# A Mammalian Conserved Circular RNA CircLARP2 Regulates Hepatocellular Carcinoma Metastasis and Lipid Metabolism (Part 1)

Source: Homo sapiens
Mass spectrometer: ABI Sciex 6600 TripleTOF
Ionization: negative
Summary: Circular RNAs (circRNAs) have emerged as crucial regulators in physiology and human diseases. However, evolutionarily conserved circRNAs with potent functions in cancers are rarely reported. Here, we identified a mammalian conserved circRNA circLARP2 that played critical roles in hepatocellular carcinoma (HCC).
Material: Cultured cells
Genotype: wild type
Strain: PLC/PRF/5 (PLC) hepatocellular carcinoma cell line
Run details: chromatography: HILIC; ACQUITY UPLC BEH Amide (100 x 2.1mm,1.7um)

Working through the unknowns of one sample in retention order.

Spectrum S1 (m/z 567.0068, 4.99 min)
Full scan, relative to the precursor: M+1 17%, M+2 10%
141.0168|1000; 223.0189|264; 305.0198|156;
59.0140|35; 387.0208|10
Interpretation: Likely salt cluster ion: C12H21O16PNa5-. (p = 0.65)

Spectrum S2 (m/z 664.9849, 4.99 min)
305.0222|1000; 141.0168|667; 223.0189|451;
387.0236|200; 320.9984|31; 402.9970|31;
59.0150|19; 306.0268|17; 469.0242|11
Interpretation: Likely salt cluster ion: C16H24O16Na5K2-. (p = 0.86)

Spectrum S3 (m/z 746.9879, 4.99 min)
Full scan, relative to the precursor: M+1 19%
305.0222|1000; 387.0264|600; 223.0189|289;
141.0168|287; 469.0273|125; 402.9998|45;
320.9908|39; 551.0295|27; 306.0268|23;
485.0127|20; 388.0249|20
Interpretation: Likely salt cluster ion: C16H27O20PNa6K-. (p = 0.73)

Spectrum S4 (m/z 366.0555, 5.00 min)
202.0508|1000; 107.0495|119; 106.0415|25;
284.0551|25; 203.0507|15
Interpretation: Candidate ion formulas, none certain: C17H14ClFNO5- 0.11. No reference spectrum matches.

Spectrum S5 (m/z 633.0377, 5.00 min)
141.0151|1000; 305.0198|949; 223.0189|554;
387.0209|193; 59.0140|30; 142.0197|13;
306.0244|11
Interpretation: Likely salt cluster ion: C16H24O16Na7-. (p = 0.91)

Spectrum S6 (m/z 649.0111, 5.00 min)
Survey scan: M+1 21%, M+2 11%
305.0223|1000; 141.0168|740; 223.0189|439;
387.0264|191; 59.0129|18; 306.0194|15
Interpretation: Likely salt cluster ion: C14H24O18PNa6-. (p = 0.87)

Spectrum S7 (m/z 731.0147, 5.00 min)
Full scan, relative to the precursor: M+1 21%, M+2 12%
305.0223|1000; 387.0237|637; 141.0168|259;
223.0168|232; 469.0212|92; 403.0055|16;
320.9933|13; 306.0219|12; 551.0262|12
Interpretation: Likely salt cluster ion: C16H27O20PNa7-. (p = 0.66)

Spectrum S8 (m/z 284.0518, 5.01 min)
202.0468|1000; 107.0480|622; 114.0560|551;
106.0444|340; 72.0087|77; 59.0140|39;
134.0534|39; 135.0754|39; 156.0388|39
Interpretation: Low-mass fragments fit 114.0560 C5H8NO2-, 72.0087 C2H2NO2-. Formula: undetermined. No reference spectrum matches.

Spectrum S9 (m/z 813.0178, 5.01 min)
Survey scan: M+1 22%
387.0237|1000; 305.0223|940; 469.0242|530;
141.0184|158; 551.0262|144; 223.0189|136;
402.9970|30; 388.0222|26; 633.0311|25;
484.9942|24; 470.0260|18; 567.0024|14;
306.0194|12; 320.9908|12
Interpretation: Likely salt cluster ion: C20H30O20Na8K-. (p = 0.69)

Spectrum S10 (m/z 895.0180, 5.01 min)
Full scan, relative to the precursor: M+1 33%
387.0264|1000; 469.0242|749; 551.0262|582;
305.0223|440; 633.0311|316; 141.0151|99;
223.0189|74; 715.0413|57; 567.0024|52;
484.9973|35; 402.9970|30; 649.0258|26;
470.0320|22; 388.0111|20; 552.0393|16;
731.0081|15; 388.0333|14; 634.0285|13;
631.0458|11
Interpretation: Likely salt cluster ion: C22H33O22Na9K-. (p = 0.84)

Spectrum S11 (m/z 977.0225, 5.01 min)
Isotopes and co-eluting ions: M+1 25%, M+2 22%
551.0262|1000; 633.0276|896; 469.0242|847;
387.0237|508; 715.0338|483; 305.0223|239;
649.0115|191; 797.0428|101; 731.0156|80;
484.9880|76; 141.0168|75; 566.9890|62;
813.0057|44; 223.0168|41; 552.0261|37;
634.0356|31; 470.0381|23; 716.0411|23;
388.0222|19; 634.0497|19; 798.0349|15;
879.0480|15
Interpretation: Likely salt cluster ion: C22H36O26PNa10-. (p = 0.66)

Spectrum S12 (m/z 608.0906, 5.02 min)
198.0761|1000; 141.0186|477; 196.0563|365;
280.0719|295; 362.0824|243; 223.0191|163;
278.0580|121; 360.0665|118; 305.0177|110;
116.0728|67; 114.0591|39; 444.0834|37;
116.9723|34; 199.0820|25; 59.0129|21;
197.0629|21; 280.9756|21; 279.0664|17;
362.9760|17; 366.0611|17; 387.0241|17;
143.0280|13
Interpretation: Low-mass fragments fit 116.0728 C5H10NO2-. Candidate ion formulas, none certain: C17H28N3O17P2- 0.36. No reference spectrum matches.

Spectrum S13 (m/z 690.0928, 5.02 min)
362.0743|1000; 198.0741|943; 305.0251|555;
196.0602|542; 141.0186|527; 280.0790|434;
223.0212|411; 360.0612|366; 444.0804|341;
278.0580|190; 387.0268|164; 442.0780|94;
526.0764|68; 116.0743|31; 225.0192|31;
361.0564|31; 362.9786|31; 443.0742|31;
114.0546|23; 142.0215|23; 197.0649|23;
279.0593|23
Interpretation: Candidate ion formulas, none certain: C33H24NO14S- 0.25. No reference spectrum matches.

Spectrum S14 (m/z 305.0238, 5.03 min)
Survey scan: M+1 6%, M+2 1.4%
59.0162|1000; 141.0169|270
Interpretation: Likely salt cluster ion: C8H12O8Na3-. This scan alone may not settle the call. (p = 0.94)

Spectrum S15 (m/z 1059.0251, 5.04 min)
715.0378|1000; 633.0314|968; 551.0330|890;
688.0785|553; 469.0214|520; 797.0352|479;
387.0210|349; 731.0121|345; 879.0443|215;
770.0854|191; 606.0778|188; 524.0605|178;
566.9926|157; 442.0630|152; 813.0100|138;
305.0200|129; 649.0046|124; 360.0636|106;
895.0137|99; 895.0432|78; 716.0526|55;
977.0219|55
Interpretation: Likely salt cluster ion: C24H39O28PNa11-. (p = 0.79)

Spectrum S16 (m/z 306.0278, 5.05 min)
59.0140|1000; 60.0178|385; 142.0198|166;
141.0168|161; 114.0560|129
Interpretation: Low-mass fragments fit 114.0560 C5H8NO2-, 59.0140 C2H3O2-. Formula: undetermined. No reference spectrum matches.

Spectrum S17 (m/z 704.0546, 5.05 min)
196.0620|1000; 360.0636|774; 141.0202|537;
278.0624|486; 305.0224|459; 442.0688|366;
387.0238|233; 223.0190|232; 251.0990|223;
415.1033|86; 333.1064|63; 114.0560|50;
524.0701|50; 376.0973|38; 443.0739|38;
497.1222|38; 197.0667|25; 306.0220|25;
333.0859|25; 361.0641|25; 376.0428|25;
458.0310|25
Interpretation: Low-mass fragments fit 141.0202 C6H5O4-, 114.0560 C5H8NO2-. Formula: undetermined. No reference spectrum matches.

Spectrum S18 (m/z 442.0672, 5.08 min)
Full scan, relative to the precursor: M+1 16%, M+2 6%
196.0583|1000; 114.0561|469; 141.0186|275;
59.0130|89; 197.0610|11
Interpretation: Low-mass fragments fit 114.0561 C5H8NO2-, 59.0130 C2H3O2-. Formula: undetermined. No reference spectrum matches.

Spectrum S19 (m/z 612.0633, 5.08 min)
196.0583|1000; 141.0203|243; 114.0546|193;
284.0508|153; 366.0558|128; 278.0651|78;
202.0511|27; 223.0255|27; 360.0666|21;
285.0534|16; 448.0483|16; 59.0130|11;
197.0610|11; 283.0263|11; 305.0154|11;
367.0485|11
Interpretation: Candidate ion formulas, none certain: C27H18NO16- 0.17. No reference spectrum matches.

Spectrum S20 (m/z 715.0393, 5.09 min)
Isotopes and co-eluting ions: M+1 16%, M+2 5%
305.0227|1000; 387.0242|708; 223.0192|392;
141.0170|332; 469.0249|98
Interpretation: Likely salt cluster ion: C18H27O18Na8-. (p = 0.83)

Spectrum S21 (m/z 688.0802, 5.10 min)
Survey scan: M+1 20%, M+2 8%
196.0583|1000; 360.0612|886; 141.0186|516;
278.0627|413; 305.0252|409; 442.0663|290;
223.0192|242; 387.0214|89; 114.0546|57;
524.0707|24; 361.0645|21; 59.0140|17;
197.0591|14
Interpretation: Candidate ion formulas, none certain: C29H22NO19- 0.28. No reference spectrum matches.

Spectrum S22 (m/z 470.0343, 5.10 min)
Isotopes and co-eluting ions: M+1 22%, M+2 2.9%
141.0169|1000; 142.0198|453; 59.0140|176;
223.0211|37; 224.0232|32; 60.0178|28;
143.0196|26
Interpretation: Likely magnesium adduct ion: MgC18H15O12Na-. (p = 0.59)
